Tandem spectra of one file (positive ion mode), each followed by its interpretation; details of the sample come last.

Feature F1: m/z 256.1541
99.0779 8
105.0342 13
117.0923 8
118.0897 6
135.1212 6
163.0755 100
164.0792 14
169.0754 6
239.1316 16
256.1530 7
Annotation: C13H22NO4+; most likely C13H18O4 as [M+NH4]+. No structure assigned. Likely class: Benzene and substituted derivatives. This scan alone may not settle the call. (p = 0.89). Retention 256 s.
Peak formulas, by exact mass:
  256.1530 C13H22NO4+ precursor
  163.0755 C10H11O2+ loss of C3H11NO2
  117.0923 C6H13O2+ loss of C7H9NO2
  105.0342 C7H5O+ loss of C6H17NO3

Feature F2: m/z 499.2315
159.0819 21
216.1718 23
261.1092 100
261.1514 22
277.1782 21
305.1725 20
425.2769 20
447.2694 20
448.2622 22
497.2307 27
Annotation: The ion is C26H36NaO8+. Another ion of the same compound would help confirm this. Retention 256 s.

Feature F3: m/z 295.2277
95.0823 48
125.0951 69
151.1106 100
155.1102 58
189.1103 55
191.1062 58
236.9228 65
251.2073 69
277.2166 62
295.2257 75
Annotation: C18H31O3+; most likely C18H30O3 as [M+H]+. No structure assigned. Retention 260 s.

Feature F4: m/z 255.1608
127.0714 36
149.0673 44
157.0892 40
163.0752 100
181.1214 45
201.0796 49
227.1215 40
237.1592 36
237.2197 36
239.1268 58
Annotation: Best ion formula, uncertain: C14H23O4+. This spectrum alone may not be enough to confirm it. Much of the strong signal is not assigned to this ion. Retention 261 s.

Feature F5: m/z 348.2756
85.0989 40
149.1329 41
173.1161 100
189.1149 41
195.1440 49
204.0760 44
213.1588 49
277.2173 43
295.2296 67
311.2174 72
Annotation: Best ion formula, uncertain: C18H38NO5+. This scan alone may not settle the call. Much of the strong signal is not assigned to this ion. Retention 262 s.

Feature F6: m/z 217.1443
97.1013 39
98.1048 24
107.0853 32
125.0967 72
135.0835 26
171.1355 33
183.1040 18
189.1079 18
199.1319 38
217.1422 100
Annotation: Tentatively azelaic acid monoethyl ester, CCOC(=O)CCCCCCCC(=O)O (C11H20O4, [M+H]+). This scan alone may not settle the call. (p = 0.65). Retention 263 s.
Peak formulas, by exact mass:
  217.1422 C11H21O4+ precursor
  199.1319 C11H19O3+ loss of H2O
  125.0967 C8H13O+ loss of C3H8O3
  107.0853 C8H11+ loss of C3H10O4
  97.1013 C7H13+ loss of C4H8O4
Ranked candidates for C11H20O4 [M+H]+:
  azelaic acid monoethyl ester, CCOC(=O)CCCCCCCC(=O)O (0.65)
  something else (0.35)

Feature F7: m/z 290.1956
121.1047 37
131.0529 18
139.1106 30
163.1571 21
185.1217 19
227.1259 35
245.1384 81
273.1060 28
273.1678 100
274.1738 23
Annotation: Best ion formula, uncertain: C14H28NO5+. Retention 268 s.

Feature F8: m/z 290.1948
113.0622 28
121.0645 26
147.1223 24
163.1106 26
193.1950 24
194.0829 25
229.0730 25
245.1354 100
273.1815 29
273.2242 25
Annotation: Best ion formula, uncertain: C14H28NO5+. This scan alone may not settle the call. Much of the strong signal is not assigned to this ion. Retention 270 s.

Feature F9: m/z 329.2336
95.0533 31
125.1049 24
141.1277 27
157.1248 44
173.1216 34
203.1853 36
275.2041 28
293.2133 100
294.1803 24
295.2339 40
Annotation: Best ion formula, uncertain: C18H33O5+. This scan alone may not settle the call. Much of the strong signal is not assigned to this ion. Retention 273 s.

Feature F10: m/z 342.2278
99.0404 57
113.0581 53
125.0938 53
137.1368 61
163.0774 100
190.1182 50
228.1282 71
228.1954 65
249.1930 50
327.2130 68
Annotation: Best ion formula, uncertain: C18H32NO5+. This scan alone may not settle the call. Much of the strong signal is not assigned to this ion. Retention 273 s.

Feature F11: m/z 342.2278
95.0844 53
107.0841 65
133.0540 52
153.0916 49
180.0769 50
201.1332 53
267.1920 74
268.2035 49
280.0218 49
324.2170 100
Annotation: Best ion formula, uncertain: C18H32NO5+. (p = 0.57). Retention 275 s.
Peak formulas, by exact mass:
  324.2170 C18H30NO4+ loss of H2O
  153.0916 C9H13O2+ loss of C9H19NO3
  107.0841 C8H11+
  95.0844 C7H11+

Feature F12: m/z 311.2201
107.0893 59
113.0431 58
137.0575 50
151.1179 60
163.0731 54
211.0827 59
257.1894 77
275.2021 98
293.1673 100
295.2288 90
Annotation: Best ion formula, uncertain: C18H31O4+. This scan alone may not settle the call. Much of the strong signal is not assigned to this ion. Retention 281 s.

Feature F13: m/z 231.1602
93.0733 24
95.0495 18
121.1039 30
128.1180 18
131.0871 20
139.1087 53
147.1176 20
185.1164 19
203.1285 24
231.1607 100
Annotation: Best ion formula, uncertain: C12H23O4+. This scan alone may not settle the call. Retention 291 s.

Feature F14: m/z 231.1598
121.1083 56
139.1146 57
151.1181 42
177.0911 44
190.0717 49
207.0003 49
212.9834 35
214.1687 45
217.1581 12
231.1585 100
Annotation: Best ion formula, uncertain: C12H23O4+. This scan alone may not settle the call. Much of the strong signal is not assigned to this ion. Retention 293 s.

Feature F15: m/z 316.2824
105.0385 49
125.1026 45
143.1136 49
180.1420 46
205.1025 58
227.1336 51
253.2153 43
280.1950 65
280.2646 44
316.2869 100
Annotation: Best ion formula, uncertain: C18H38NO3+. This scan alone may not settle the call. Much of the strong signal is not assigned to this ion. Retention 306 s.

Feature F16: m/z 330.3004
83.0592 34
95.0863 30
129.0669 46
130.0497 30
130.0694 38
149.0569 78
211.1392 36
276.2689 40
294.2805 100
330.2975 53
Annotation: Best ion formula, uncertain: C19H40NO3+. Much of the strong signal is not assigned to this ion. Retention 309 s.

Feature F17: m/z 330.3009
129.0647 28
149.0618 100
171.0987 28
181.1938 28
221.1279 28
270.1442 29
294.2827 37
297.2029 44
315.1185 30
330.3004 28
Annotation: Best ion formula, uncertain: C19H40NO3+. This scan alone may not settle the call. Much of the strong signal is not assigned to this ion. Retention 312 s.

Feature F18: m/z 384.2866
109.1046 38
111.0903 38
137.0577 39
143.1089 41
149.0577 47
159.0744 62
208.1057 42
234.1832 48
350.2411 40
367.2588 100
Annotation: The ion is C20H38N3O4+. This scan alone may not settle the call. Retention 323 s.

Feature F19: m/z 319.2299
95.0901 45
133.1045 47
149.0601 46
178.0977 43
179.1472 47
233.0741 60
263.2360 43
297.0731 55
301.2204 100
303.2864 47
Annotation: Best ion formula, uncertain: C20H31O3+. This scan alone may not settle the call. Much of the strong signal is not assigned to this ion. Retention 332 s.

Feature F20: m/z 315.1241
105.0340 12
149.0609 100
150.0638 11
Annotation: Likely Diethylene glycol dibenzoate, O=C(OCCOCCOC(=O)c1ccccc1)c1ccccc1 (C18H18O5, [M+H]+). (p = 0.84). Retention 336 s.
Peak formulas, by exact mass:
  149.0609 C9H9O2+ (*CCOC(=O)c1ccccc1)
  105.0340 C7H5O+ benzoyl
Ranked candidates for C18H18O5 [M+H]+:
  Diethylene glycol dibenzoate, O=C(OCCOCCOC(=O)c1ccccc1)c1ccccc1 (0.84)
  something else (0.16)

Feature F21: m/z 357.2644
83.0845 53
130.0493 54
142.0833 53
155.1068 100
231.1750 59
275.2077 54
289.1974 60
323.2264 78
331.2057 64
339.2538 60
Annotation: Best ion formula, uncertain: C20H37O5+. Much of the strong signal is not assigned to this ion. Retention 340 s.

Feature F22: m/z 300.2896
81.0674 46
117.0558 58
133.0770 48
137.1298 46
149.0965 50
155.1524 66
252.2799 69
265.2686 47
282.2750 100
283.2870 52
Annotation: Best ion formula, uncertain: C18H38NO2+. Much of the strong signal is not assigned to this ion. Retention 342 s.

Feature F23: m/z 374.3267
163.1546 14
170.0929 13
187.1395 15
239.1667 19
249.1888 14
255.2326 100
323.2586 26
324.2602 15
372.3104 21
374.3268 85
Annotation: Best ion formula, uncertain: C21H44NO4+. This scan alone may not settle the call. Retention 343 s.

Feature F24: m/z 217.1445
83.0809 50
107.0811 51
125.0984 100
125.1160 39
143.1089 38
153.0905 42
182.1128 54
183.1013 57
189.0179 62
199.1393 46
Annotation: Best ion formula, uncertain: C11H21O4+. This scan alone may not settle the call. Much of the strong signal is not assigned to this ion. Retention 349 s.

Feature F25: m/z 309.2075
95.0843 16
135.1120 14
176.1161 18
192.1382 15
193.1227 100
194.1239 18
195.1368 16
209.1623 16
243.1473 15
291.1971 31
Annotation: Probably FA 18:4;O2, C18H28O4, as [M+H]+. Retention 357 s.

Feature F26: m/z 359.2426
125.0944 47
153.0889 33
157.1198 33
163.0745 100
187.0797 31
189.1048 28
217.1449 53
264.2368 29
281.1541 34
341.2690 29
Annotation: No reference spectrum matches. No formula scored well. Retention 359 s.

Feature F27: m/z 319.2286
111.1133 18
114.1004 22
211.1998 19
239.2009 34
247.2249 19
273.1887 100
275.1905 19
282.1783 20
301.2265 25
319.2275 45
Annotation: Best ion formula, uncertain: C20H31O3+. This scan alone may not settle the call. Much of the strong signal is not assigned to this ion. Retention 363 s.

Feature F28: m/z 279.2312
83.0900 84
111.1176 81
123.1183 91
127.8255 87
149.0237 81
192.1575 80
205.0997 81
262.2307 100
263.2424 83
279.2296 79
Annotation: Best ion formula, uncertain: C18H31O2+. Much of the strong signal is not assigned to this ion. Retention 369 s.

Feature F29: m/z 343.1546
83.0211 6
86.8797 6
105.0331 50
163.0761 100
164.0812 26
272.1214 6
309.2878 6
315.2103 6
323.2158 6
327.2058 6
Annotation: Tentatively Di(propylene glycol) dibenzoate, CC(COCC(C)OC(=O)c1ccccc1)OC(=O)c1ccccc1 (C20H22O5, [M+H]+). This scan alone may not settle the call. (p = 0.53). Retention 369 s.
Peak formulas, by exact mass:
  163.0761 C10H11O2+ loss of C10H12O3
  105.0331 C7H5O+
Ranked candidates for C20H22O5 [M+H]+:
  Di(propylene glycol) dibenzoate, CC(COCC(C)OC(=O)c1ccccc1)OC(=O)c1ccccc1 (0.53)
  3-(3-benzoyloxypropoxy)propyl benzoate, O=C(OCCCOCCCOC(=O)c1ccccc1)c1ccccc1 (0.09)
  2-(2-benzoyloxypropoxy)propyl benzoate, CC(COC(=O)c1ccccc1)OCC(C)OC(=O)c1ccccc1 (0.07)
  3-(2-benzoyloxypropoxy)propyl benzoate, CC(COCCCOC(=O)c1ccccc1)OC(=O)c1ccccc1 (0.03)
  something else (0.28)

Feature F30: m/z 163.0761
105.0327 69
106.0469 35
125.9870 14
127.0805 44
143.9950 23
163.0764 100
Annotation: Best ion formula, uncertain: C10H11O2+. Retention 371 s.

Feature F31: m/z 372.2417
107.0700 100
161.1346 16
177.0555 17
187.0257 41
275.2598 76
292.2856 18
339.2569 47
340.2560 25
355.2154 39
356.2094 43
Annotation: The ion is C16H38NO6S+. This scan alone may not settle the call. Retention 372 s.

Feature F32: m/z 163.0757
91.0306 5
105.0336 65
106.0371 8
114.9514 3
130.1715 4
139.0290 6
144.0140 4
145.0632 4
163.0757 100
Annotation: The ion is C10H11O2+. This scan alone may not settle the call. (p = 0.98). Retention 375 s.
Peak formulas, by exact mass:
  163.0757 C10H11O2+ precursor
  145.0632 C10H9O+ loss of H2O
  105.0336 C7H5O+ loss of C3H6O
Ranked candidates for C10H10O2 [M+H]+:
  Benzoylacetone, CC(=O)CC(=O)c1ccccc1 (0.26)
  Allyl benzoate, C=CCOC(=O)c1ccccc1 (0.13)
  cyclopropyl benzoate, O=C(OC1CC1)c1ccccc1 (0.03)
  something else (0.58)

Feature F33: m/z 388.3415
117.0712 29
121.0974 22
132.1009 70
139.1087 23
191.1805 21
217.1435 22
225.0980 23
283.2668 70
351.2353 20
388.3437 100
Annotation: Best ion formula, uncertain: C22H46NO4+. This scan alone may not settle the call. Retention 376 s.

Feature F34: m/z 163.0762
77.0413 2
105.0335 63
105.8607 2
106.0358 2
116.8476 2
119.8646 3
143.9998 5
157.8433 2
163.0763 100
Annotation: The ion is C10H11O2+. This scan alone may not settle the call. (p = 0.96). Retention 378 s.
Peak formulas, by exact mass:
  163.0763 C10H11O2+ precursor
  105.0335 C7H5O+ loss of C3H6O
Ranked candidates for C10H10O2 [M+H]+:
  Benzoylacetone, CC(=O)CC(=O)c1ccccc1 (0.37)
  Allyl benzoate, C=CCOC(=O)c1ccccc1 (0.16)
  something else (0.47)

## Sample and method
Sample origin: Homo sapiens
Acquired on: maXis
Sample: time: week 8; clinical group: healthy; treatment: personal products resumed; material: skin swab, Face; method: C18 positive ESI, maXis Q-TOF
Dataset: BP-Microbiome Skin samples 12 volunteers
